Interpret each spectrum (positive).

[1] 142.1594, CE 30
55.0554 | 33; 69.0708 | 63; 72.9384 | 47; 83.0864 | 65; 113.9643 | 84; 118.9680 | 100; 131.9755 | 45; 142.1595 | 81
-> Tentative composition C9H20N+. The call may need more than this one scan. Much of the strong signal is not assigned to this ion.

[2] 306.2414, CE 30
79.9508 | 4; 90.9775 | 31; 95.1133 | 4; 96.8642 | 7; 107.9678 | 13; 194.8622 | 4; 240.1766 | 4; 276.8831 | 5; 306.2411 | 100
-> The ion is C17H33NNaO2+. This ion alone may not settle the call.

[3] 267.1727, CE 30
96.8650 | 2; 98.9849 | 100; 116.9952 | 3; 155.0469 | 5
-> Likely Tributyl phosphate, CCCCOP(=O)(OCCCC)OCCCC (C12H27O4P, [M+H]+). Confidence 0.89.
Peaks: 155.0469 C4H12O4P+ | 98.9849 H4O4P+
Candidates for C12H27O4P [M+H]+, with the chance of each: Tributyl phosphate, CCCCOP(=O)(OCCCC)OCCCC, p=0.89 | something else, p=0.11
